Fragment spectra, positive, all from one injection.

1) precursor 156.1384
tall: 58.0657 [C3H8N+ loss of C6H10O]
medium: 53.9396 / 126.9555 / 156.1385 [C9H18NO+ (precursor)]
short: 72.9375 / 77.9802 / 83.0491 [C5H7O+ loss of C4H11N] / 115.9593 / 138.0917 / 144.9658
-> [M+H]+ of C9H17NO; a weak lead is Triacetonamine, CC1(C)CC(=O)CC(C)(C)N1 or something close to it. (p = 0.67). RT = 1.7 min.
Chance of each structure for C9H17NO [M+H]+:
Triacetonamine, CC1(C)CC(=O)CC(C)(C)N1: 37%
other: 63%

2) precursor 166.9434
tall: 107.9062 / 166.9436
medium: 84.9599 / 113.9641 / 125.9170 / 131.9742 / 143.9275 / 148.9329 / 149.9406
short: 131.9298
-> Reads as inorganic or metal-containing ion. (p = 0.80). RT = 2.0 min

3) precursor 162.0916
tall: 162.0913 [C10H12NO+ (precursor)]
medium: 91.0544 [C7H7+ loss of C3H5NO] / 143.0862
short: 84.9600 / 118.0650 [C8H8N+ loss of C2H4O]
-> C10H12NO+; most likely C10H11NO as [M+H]+. No structure assigned. (p = 0.90). RT = 2.1 min

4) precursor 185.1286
tall: 58.0657 [C3H8N+]
medium: 59.0497 [C3H7O+] / 72.0811 [C4H10N+] / 86.0968 [C5H12N+ loss of C4H5NO2] / 185.1290 [C9H17N2O2+ (precursor)]
short: 57.0704 / 82.0650 [C5H8N+] / 128.0708 [C6H10NO2+ loss of C3H7N]
-> C9H17N2O2+; most likely C9H16N2O2 as [M+H]+. No structure assigned. (p = 0.72). RT = 2.2 min.
Chance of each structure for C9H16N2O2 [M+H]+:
3,3-dimethyl-6-propan-2-ylpiperazine-2,5-dione, CC(C)C1NC(=O)C(C)(C)NC1=O: 17%
other: 83%

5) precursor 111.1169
tall: 69.0703 [C5H9+ loss of C3H6]
medium: 55.0548 [C4H7+ loss of C4H8]
short: 69.9343 / 70.0403 / 70.0655 / 70.0736 / 70.9422 / 83.0856
-> C8H15+; most likely C8H16O as [M+H-H2O]+. No structure assigned. This scan alone may not settle the call. (p = 0.83). RT = 2.2 min.
Chance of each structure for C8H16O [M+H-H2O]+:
1-Octen-3-ol, C=CC(O)CCCCC: 8%
2-Octen-4-ol, CC=CC(O)CCCC: 5%
3-methylhept-1-en-3-ol, C=CC(C)(O)CCCC: 3%
other: 84%

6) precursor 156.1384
tall: 58.0656 [C3H8N+ loss of C6H10O]
medium: 82.0653 [C5H8N+ loss of C4H10O] / 126.9554 / 133.9701 / 156.1388 [C9H18NO+ (precursor)]
short: 53.9397 / 99.0921 / 113.9638 / 138.0912 / 144.9661
-> [M+H]+ of C9H17NO; a weak lead is Triacetonamine, CC1(C)CC(=O)CC(C)(C)N1 or something close to it. (p = 0.66). RT = 2.3 min.
Chance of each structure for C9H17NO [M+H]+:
Triacetonamine, CC1(C)CC(=O)CC(C)(C)N1: 37%
other: 63%

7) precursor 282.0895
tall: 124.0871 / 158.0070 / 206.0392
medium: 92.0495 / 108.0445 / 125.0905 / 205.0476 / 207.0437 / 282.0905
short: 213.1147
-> Small ions: 124.0871 C6H10N3+, 108.0445 C6H6NO+, 92.0495 C6H6N+. RT = 2.3 min

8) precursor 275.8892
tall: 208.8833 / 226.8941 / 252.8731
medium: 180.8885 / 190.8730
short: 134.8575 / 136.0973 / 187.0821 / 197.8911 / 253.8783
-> Reads as inorganic or metal-containing ion. (p = 0.80). RT = 2.6 min

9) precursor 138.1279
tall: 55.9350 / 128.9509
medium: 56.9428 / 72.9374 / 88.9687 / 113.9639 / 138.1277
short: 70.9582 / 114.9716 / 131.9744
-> Composition C9H16N+; not identified further. May be an in-source fragment. Much of the strong signal is not assigned to this ion. RT = 2.6 min

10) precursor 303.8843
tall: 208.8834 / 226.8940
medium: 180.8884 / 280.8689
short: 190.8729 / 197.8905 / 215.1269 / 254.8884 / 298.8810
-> Reads as inorganic or metal-containing ion. (p = 0.80). RT = 2.7 min

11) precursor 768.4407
tall: 70.0656 [C4H8N+] / 84.0811 [C5H10N+] / 256.1448 [C15H18N3O+] / 284.1396 [C16H18N3O2+]
medium: 86.0966 [C5H12N+] / 125.0711 [C6H9N2O+] / 129.1023 [C6H13N2O+] / 159.0924 [C10H11N2+] / 226.1185 [C10H16N3O3+] / 226.1548 [C11H20N3O2+]
-> [M+H]+ of C38H57N9O8; a weak lead is CC(C)CC(NC(=O)C(CCC(N)=O)NC(=O)C1CCCN1C(=O)C(N)CCCCN)C(=O)NC(Cc1c[nH]c2ccccc12)C(=O)N1CCCC1C(=O)O or something close to it. Class: Polypeptides. (p = 0.52). RT = 2.8 min

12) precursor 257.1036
tall: 257.1038 [C13H13N4O2+ (precursor)]
medium: 186.1029 [C11H12N3+ loss of C2HNO2] / 214.0979 [C12H12N3O+ loss of HNCO]
short: 159.0917 / 187.1057 / 215.1005
-> [M+H]+ of C13H12N4O2, probably Lumiflavin, Cc1cc2nc3c(O)nc(=O)nc-3n(C)c2cc1C. Class: Pteridines and derivatives. (p = 0.82). RT = 2.9 min.
Chance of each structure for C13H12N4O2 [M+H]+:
Lumiflavin, Cc1cc2nc3c(O)nc(=O)nc-3n(C)c2cc1C: 82%
other: 18%

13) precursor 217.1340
tall: 70.0656 [C4H8N+] / 120.0810 [C8H10N+ loss of C5H7NO] / 172.1124 [C12H14N+ loss of CH3NO]
medium: 217.1343 [C13H17N2O+ (precursor)]
short: 91.8687 / 105.0701 [C8H9+] / 145.1014 / 148.0763 [C9H10NO+ loss of C4H7N] / 173.1158 / 189.1396 [C12H17N2+ loss of CO]
-> C13H17N2O+; most likely C13H16N2O as [M+H]+. No structure assigned. (p = 0.74). RT = 2.9 min

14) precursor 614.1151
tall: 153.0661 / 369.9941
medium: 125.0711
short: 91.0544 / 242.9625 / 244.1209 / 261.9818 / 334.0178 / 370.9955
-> Small ions: 153.0661 C7H9N2O2+, 125.0711 C6H9N2O+, 91.0544 C7H7+. Candidate ion formulas, none certain: C20H30N3O15P2+, score 0.11. RT = 2.9 min

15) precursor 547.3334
tall: 89.0599 [C4H9O2+ (*CCOCCO)] / 133.0860 [C6H13O3+ (*CCOCCOCCO)]
medium: 177.1126 [C8H17O4+ (*CCOCCOCCOCCO)]
short: 87.0442 [C4H7O2+] / 267.9465
-> [M+H]+ of C24H50O13, probably dodecaethylene glycol, OCCOCCOCCOCCOCCOCCOCCOCCOCCOCCOCCOCCO. Class: Organooxygen compounds. (p = 0.83). RT = 3.0 min.
Chance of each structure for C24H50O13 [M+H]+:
dodecaethylene glycol, OCCOCCOCCOCCOCCOCCOCCOCCOCCOCCOCCOCCO: 83%
other: 17%

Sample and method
Species: Pseudomonas psychrophila
Instrument: Q Exactive
Preparation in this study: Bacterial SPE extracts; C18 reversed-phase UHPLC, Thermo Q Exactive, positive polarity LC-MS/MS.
Sample metadata: treatment: 3 mM iron added; dose: 3 mM; method: C18 RP, positive, Q Exactive
Dataset: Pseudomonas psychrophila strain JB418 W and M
Keywords: bacteria, cheese culture
